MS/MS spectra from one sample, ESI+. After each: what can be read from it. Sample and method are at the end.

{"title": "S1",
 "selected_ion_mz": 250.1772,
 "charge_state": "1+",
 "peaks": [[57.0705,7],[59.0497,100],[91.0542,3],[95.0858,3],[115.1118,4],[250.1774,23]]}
Tentative composition C13H25NNaO2+. Another ion of the same compound would help confirm this. Elutes at 3.9 min.
Peak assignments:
m/z 250.1774 C13H25NNaO2+ precursor
m/z 59.0497 C3H7O+
m/z 57.0705 C4H9+

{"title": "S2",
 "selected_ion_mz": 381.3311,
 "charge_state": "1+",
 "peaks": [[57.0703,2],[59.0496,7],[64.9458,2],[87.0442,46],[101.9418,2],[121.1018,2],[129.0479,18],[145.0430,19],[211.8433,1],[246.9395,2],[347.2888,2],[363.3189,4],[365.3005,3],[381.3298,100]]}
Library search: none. No formula scored well. Low-mass fragments fit 87.0442 C4H7O2+, 59.0496 C3H7O+. Elutes at 5.2 min.

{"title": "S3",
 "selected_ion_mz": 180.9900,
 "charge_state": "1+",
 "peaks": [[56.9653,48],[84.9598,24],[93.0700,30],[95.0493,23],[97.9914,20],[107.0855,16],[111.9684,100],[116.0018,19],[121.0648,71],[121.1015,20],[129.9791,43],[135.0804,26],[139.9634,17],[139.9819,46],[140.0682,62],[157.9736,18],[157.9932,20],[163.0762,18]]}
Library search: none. No formula scored well. Elutes at 1.4 min.

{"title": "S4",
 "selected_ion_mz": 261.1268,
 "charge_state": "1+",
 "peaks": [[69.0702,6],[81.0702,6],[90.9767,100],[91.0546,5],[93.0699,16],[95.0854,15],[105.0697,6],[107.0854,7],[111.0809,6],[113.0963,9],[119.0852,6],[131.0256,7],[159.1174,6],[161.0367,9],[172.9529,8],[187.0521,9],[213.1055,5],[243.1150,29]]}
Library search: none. No formula scored well. Low-mass fragments fit 159.1174 C12H15+, 113.0963 C7H13O+, 111.0809 C7H11O+, 107.0854 C8H11+, 105.0697 C8H9+, 95.0854 C7H11+, 93.0699 C7H9+, 91.0546 C7H7+, 81.0702 C6H9+, 69.0702 C5H9+. Elutes at 4.1 min.

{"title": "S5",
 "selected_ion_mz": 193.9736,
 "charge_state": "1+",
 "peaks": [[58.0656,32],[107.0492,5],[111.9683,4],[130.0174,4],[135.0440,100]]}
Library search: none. No formula scored well. Elutes at 4.7 min.

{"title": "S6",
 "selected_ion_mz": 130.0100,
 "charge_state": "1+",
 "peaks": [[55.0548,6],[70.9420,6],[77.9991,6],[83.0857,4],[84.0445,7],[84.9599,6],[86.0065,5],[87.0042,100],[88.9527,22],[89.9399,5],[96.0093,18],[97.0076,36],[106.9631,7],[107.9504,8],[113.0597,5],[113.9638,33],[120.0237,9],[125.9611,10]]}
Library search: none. No formula scored well. Mass differences fit HNCO to 87.0042. Elutes at 0.8 min.

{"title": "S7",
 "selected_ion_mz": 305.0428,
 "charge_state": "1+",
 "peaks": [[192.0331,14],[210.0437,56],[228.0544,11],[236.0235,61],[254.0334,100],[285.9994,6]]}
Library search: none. Candidate ion formulas, none certain: C11H14O8P+ 0.14. Elutes at 1.6 min.

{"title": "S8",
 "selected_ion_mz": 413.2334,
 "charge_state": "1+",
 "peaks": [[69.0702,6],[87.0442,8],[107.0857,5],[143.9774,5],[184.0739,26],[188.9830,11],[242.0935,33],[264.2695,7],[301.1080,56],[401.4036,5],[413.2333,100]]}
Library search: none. Candidate ion formulas, none certain: C25H33O5+ 0.59. Under C25H33O5+: main product ions: 301.1080 C17H17O5+, 107.0857 C8H11+, 87.0442 C4H7O2+, 69.0702 C5H9+. Elutes at 5.6 min.

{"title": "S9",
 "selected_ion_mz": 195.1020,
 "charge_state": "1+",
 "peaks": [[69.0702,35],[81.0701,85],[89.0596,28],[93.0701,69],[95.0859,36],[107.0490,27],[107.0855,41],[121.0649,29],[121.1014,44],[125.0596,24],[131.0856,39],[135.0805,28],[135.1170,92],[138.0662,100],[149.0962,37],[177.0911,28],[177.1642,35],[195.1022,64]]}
Likely formula C11H14O3 ([M+H]+, ion C11H15O3+). Elutes at 0.1 min.
Peak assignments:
m/z 195.1022 C11H15O3+ precursor
m/z 177.0911 C11H13O2+ (H2O lost)
m/z 149.0962 C10H13O+ (CH2O2 lost)
m/z 135.0805 C9H11O+ (C2H4O2 lost)
m/z 131.0856 C10H11+ (CH2O2 + H2O lost)
m/z 125.0596 C7H9O2+ (C4H6O lost)
m/z 121.1014 C9H13+ (C2H2O3 lost)
m/z 121.0649 C8H9O+ (C3H6O2 lost)
m/z 107.0855 C8H11+ (C3H4O3 lost)
m/z 107.0490 C7H7O+ (C4H8O2 lost)
m/z 95.0859 C7H11+
m/z 93.0701 C7H9+
m/z 81.0701 C6H9+
m/z 69.0702 C5H9+

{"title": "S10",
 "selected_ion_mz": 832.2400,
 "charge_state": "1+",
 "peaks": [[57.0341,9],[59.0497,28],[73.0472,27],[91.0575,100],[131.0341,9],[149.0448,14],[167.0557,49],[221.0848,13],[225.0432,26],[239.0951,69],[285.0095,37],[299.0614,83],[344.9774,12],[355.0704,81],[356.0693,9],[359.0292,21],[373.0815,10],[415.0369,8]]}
Reads as siloxane background ion. Elutes at 6.4 min.

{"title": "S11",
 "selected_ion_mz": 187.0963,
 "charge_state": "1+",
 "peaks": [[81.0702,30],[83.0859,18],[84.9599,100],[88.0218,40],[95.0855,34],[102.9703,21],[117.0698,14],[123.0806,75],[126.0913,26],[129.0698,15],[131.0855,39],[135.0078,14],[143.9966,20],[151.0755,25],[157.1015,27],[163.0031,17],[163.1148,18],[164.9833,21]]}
Likely formula C9H14O4 ([M+H]+, ion C9H15O4+). Some main peaks are unassigned, so the spectrum may be mixed. Elutes at 3.6 min.

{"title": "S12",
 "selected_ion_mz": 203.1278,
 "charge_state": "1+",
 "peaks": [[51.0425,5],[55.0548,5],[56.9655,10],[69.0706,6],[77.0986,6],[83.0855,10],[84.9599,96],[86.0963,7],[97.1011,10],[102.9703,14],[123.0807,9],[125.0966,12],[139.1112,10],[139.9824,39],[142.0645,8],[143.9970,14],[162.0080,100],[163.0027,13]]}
The ion is C10H19O4+. Another ion of the same compound would help confirm this. Some main peaks are unassigned, so the spectrum may be mixed. Elutes at 1.3 min.

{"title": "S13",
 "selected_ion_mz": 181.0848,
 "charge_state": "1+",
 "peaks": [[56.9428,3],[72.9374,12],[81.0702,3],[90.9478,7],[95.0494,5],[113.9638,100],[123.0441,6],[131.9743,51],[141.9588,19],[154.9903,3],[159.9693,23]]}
Reads as inorganic or metal-containing ion. Elutes at 3.1 min.

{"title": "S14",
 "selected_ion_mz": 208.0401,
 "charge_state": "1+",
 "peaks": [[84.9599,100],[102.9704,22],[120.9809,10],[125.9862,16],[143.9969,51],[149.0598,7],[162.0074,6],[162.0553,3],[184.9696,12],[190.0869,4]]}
Likely calcium adduct ion: CaC7H10N3O2+. Elutes at 0.9 min.

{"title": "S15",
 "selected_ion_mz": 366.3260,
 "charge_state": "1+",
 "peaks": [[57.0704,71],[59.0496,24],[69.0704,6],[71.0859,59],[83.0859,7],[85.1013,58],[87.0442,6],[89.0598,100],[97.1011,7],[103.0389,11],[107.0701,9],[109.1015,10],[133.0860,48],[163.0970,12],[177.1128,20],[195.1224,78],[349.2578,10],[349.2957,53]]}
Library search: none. No formula scored well. Low-mass fragments fit 133.0860 C6H13O3+, 109.1015 C8H13+, 107.0701 C4H11O3+, 103.0389 C4H7O3+, 97.1011 C7H13+, 89.0598 C4H9O2+, 87.0442 C4H7O2+, 85.1013 C6H13+, 83.0859 C6H11+, 71.0859 C5H11+, 69.0704 C5H9+, 59.0496 C3H7O+, 57.0704 C4H9+. Often a marker: 133.0860 (polyethylene glycol unit), 89.0598 (polyethylene glycol unit); isomers are possible. Elutes at 5.2 min.

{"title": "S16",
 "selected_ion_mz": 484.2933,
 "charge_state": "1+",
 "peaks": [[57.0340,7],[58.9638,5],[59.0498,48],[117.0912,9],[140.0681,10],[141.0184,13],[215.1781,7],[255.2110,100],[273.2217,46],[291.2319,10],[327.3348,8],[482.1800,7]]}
Tentatively Androsterone glucuronide, CC12CCC3C(CCC4CC(OC5OC(C(=O)O)C(O)C(O)C5O)CCC43C)C1CCC2=O or a related isomer (C25H38O8, [M+NH4]+). Class: Steroids and steroid derivatives. Elutes at 3.9 min.
Peak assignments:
m/z 291.2319 C19H31O2+
m/z 273.2217 C19H29O+
m/z 255.2110 C19H27+
m/z 141.0184 C6H5O4+
m/z 117.0912 C6H13O2+
m/z 59.0498 C3H7O+
m/z 57.0340 C3H5O+
Structure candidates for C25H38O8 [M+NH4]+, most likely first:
Androsterone glucuronide, CC12CCC3C(CCC4CC(OC5OC(C(=O)O)C(O)C(O)C5O)CCC43C)C1CCC2=O 0.66
5alpha-dihydrotestosterone 17-O-(beta-glucuronate), CC12CCC(=O)CC1CCC1C2CCC2(C)C(OC3OC(C(=O)O)C(O)C(O)C3O)CCC12 0.20
not listed 0.14

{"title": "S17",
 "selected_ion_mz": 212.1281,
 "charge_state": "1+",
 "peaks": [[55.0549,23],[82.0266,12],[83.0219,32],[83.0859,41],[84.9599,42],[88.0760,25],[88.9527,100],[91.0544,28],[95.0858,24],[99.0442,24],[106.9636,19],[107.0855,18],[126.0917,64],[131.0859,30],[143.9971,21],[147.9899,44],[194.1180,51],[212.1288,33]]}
Tentative composition C11H18NO3+. Elutes at 2.4 min.
Peak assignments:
m/z 212.1288 C11H18NO3+ precursor
m/z 194.1180 C11H16NO2+ (H2O lost)
m/z 131.0859 C10H11+ (CH7NO3 lost)
m/z 126.0917 C7H12NO+ (C4H6O2 lost)
m/z 107.0855 C8H11+
m/z 99.0442 C5H7O2+
m/z 95.0858 C7H11+
m/z 91.0544 C7H7+
m/z 88.0760 C4H10NO+
m/z 83.0859 C6H11+
m/z 55.0549 C4H7+

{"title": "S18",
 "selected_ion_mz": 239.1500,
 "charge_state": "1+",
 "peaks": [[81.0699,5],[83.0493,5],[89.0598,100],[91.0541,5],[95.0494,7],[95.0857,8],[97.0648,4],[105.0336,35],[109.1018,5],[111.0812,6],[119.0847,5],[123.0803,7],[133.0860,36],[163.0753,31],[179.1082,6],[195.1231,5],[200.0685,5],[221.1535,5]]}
Tentatively pentaethylene glycol, OCCOCCOCCOCCOCCO (C10H22O6, [M+H]+). Class: Organooxygen compounds. Elutes at 3.7 min.
Peak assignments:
m/z 195.1231 C8H19O5+ (C2H4O lost)
m/z 133.0860 C6H13O3+
m/z 123.0803 C8H11O+
m/z 119.0847 C9H11+
m/z 111.0812 C7H11O+
m/z 109.1018 C8H13+
m/z 105.0336 C7H5O+
m/z 97.0648 C6H9O+
m/z 95.0857 C7H11+
m/z 95.0494 C6H7O+
m/z 91.0541 C7H7+
m/z 89.0598 C4H9O2+
m/z 83.0493 C5H7O+
m/z 81.0699 C6H9+
Structure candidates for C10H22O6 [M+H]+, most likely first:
pentaethylene glycol, OCCOCCOCCOCCOCCO 0.63
not listed 0.37

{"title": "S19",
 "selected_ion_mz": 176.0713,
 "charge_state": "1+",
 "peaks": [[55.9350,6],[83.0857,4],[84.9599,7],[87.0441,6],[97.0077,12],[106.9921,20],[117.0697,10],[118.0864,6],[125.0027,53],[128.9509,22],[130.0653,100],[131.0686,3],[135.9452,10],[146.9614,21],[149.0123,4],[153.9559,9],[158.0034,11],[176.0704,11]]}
Tentatively Indole-3-acetic acid, O=C(O)Cc1c[nH]c2ccccc12 (C10H9NO2, [M+H]+). Some main peaks are unassigned, so the spectrum may be mixed. Elutes at 2.3 min.

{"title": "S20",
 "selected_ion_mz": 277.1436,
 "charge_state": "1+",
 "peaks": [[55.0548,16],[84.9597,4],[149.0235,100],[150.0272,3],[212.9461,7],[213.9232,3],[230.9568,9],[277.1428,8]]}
Likely formula C16H20O4 ([M+H]+, ion C16H21O4+). Class: Benzene and substituted derivatives. A better scan would help confirm this. Elutes at 4.5 min.
Peak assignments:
m/z 277.1428 C16H21O4+ precursor
m/z 149.0235 C8H5O3+
m/z 55.0548 C4H7+

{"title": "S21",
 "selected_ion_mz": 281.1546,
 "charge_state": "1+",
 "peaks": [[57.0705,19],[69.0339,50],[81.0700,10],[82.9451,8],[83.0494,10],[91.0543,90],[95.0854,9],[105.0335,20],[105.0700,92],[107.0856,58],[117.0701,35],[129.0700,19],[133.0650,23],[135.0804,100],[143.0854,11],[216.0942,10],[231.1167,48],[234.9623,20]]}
Likely formula C19H20O2 ([M+H]+, ion C19H21O2+). A better scan would help confirm this. Elutes at 4.8 min.
Peak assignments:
m/z 231.1167 C18H15+ (CH6O2 lost)
m/z 216.0942 C17H12+•
m/z 143.0854 C11H11+
m/z 135.0804 C9H11O+
m/z 133.0650 C9H9O+
m/z 129.0700 C10H9+
m/z 117.0701 C9H9+
m/z 107.0856 C8H11+
m/z 105.0700 C8H9+
m/z 105.0335 C7H5O+
m/z 95.0854 C7H11+
m/z 91.0543 C7H7+
m/z 83.0494 C5H7O+
m/z 81.0700 C6H9+
m/z 69.0339 C4H5O+
m/z 57.0705 C4H9+

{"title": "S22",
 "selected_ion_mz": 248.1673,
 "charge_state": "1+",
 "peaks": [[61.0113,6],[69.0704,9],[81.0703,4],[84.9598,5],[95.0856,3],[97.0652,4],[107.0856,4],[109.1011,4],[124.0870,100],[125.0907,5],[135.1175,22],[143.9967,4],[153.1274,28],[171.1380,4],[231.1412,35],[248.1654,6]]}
The ion is C12H26NO2S+. Elutes at 3.6 min.

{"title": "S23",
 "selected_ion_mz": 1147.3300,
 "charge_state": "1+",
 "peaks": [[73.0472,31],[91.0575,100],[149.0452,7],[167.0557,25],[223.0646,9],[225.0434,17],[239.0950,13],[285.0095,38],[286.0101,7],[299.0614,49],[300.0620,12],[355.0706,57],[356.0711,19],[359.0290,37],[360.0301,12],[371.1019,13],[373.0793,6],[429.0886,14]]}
Reads as siloxane background ion. Elutes at 6.1 min.

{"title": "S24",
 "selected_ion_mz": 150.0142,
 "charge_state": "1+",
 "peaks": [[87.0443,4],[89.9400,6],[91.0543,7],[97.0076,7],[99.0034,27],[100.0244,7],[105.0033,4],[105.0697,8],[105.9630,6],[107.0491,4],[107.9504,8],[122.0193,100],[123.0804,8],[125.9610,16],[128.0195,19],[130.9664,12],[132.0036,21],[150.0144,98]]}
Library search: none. No formula scored well. Mass differences fit H2O to 132.0036, CO to 122.0193. Elutes at 0.6 min.

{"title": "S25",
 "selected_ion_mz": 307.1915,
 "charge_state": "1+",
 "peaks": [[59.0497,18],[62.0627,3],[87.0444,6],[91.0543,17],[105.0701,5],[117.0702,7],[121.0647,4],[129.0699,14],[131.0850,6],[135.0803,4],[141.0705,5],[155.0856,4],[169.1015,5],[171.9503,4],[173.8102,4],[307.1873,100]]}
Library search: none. Candidate ion formulas, none certain: C18H27O4+ 0.41. Low-mass fragments fit 131.0850 C10H11+, 129.0699 C10H9+, 121.0647 C8H9O+, 117.0702 C9H9+, 105.0701 C8H9+, 91.0543 C7H7+, 87.0444 C4H7O2+, 59.0497 C3H7O+. Often a marker: 91.0543 (benzyl or tropylium); isomers are possible. Elutes at 5.0 min.

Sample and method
Organism or sample type: Homo sapiens
Mass spectrometer: Q Exactive
Preparation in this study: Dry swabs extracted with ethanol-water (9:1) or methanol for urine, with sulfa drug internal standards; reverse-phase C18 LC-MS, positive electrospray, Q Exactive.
Run details: run type: standard; material: standard mix of compounds; method: C18 positive ESI, Q Exactive
Dataset: Amerindians UrbanizationGradient
Tags: feces, urine, skin, urban
Accession: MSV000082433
